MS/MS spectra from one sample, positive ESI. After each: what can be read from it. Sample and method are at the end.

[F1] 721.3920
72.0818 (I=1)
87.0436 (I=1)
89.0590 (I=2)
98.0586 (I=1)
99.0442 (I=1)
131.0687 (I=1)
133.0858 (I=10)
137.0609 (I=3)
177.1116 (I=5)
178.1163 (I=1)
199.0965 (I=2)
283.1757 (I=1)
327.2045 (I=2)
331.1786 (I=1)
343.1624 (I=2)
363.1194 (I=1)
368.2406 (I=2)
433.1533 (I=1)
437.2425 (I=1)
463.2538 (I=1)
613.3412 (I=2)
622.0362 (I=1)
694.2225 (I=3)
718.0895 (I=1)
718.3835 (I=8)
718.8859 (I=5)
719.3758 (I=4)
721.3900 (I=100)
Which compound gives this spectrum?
Small ions: 133.0858 C6H13O3+, 99.0442 C5H7O2+, 87.0436 C4H7O2+. Commonly read as 133.0858 (polyethylene glycol unit), though other structures fit. Elutes at 2.8 min.

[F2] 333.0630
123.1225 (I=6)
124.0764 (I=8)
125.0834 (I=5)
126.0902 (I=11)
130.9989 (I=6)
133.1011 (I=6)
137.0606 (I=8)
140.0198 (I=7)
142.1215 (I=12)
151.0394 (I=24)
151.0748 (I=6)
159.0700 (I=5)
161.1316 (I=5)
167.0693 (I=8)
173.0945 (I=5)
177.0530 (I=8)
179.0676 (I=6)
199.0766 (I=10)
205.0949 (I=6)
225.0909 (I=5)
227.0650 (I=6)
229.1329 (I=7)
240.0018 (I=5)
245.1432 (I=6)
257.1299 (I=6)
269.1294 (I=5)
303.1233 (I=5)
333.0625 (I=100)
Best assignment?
Tentatively Sulfadoxine, COc1ncnc(NS(=O)(=O)c2ccc(N)cc2)c1OC or a related isomer (C12H14N4O4S, [M+Na]+). Confidence 0.58. Elutes at 2.9 min.
Assigned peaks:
  333.0625 C12H14N4NaO4S+ precursor
  205.0949 C9H14N2NaO2+
  199.0766 C8H13N3OS+•
  179.0676 C8H12NaO3+
  177.0530 C8H10NaO3+
  173.0945 C10H14NaO+
  167.0693 C7H9N3O2+•
  159.0700 C5H11N4S+
  151.0748 C9H11O2+
  151.0394 C8H7O3+
  137.0606 C8H9O2+
  133.1011 C10H13+
  124.0764 C7H10NO+
Possible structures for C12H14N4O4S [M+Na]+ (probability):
  Sulfadoxine, COc1ncnc(NS(=O)(=O)c2ccc(N)cc2)c1OC, p=0.38
  something else, p=0.62

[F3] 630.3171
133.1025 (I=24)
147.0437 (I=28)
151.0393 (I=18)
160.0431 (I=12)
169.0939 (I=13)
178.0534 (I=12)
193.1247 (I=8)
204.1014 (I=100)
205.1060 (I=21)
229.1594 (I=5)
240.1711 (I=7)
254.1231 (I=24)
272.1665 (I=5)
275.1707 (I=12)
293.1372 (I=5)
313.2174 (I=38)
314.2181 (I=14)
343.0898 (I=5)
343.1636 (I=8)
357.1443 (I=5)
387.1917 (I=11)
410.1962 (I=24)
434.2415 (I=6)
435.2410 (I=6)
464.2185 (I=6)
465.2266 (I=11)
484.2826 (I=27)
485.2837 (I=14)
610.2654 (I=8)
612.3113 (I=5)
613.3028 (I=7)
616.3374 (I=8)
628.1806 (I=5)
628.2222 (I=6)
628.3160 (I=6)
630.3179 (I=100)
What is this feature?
C36H44N3O7+; most likely C36H43N3O7 as [M+H]+. No structure assigned. A better scan would help confirm this. Confidence 0.83. Elutes at 3.0 min.
Assigned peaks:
  485.2837 C34H35N3+•
  465.2266 C28H33O6+
  464.2185 C26H30N3O5+
  410.1962 C24H28NO5+
  387.1917 C21H27N2O5+
  357.1443 C19H21N2O5+
  313.2174 C21H29O2+
  254.1231 C9H20NO7+
  240.1711 C12H22N3O2+
  229.1594 C16H21O+
  204.1014 C12H14NO2+
  151.0393 C8H7O3+
  147.0437 C9H7O2+

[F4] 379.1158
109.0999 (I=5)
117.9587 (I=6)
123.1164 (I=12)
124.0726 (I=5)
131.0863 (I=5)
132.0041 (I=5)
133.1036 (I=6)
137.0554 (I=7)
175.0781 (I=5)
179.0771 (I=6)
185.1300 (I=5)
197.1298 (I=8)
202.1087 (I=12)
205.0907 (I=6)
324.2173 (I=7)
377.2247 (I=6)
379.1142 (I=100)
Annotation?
Tentative composition C20H20NaO6+. A better scan would help confirm this. Elutes at 3.0 min.

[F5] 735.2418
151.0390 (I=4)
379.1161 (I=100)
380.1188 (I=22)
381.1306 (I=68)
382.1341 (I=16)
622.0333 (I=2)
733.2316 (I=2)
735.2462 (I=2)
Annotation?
Tentative composition C40H40NaO12+. Confidence 0.76. Elutes at 3.0 min.
Assigned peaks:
  735.2462 C40H40NaO12+ precursor
  381.1306 C20H22NaO6+
  379.1161 C20H20NaO6+
  151.0390 C8H7O3+

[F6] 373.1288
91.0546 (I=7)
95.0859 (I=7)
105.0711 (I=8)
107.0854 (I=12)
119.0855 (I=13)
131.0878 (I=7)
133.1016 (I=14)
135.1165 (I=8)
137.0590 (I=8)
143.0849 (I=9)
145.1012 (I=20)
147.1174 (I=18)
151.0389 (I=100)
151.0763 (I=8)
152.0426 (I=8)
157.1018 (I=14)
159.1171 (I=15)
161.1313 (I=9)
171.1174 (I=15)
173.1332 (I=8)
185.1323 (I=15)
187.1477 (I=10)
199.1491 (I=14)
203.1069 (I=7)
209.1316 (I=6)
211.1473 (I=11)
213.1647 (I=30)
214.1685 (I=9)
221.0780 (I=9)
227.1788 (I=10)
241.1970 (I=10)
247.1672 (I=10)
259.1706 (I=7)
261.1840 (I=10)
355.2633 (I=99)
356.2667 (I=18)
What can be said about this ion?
Tentative composition C20H21O7+. This ion alone may not settle the call. Confidence 0.73. Elutes at 3.1 min.
Assigned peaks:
  203.1069 C13H15O2+
  185.1323 C14H17+
  173.1332 C13H17+
  171.1174 C13H15+
  159.1171 C12H15+
  157.1018 C12H13+
  151.0763 C9H11O2+
  151.0389 C8H7O3+
  147.1174 C11H15+
  145.1012 C11H13+
  143.0849 C11H11+
  137.0590 C8H9O2+
  135.1165 C10H15+
  133.1016 C10H13+
  119.0855 C9H11+
  107.0854 C8H11+
  95.0859 C7H11+
  91.0546 C7H7+

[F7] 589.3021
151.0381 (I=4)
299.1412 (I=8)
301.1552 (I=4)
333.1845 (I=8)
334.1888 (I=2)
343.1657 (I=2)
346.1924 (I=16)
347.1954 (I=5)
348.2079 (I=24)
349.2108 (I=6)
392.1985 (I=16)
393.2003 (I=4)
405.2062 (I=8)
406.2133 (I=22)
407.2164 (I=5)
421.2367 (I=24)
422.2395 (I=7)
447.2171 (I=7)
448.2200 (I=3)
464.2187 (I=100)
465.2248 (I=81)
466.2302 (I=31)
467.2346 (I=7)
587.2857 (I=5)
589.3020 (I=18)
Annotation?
C33H41N4O6+; most likely C33H40N4O6 as [M+H]+. No structure assigned. Class: Tetrapyrroles and derivatives. Confidence 0.87. Elutes at 3.1 min.
Assigned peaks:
  589.3020 C33H41N4O6+ precursor
  465.2248 C26H31N3O5+•
  464.2187 C26H30N3O5+
  447.2171 C28H31O5+
  406.2133 C24H28N3O3+
  405.2062 C26H29O4+
  348.2079 C22H26N3O+
  346.1924 C22H24N3O+
  333.1845 C23H25O2+
  301.1552 C17H21N2O3+
Possible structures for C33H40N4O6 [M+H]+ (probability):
  CC=C1C(=CC2=NC(=Cc3[nH]c(CC4NC(=O)C(CC)=C4C)c(C)c3CCC(=O)O)C(CCC(=O)O)=C2C)NC(=O)C1C (in silico), p=0.13
  something else, p=0.87

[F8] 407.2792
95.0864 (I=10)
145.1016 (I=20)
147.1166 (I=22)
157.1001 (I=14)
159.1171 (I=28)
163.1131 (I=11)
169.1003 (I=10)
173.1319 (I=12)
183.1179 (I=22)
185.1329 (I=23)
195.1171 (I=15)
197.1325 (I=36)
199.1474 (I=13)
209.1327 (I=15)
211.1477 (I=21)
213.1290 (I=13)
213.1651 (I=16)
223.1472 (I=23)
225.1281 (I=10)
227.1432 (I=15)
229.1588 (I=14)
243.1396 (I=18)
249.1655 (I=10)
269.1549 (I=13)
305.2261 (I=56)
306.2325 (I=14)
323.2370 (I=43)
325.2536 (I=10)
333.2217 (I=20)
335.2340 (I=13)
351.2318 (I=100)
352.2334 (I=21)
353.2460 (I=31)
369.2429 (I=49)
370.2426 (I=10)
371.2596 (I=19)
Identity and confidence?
Composition C24H39O5+; not identified further. Elutes at 3.2 min.
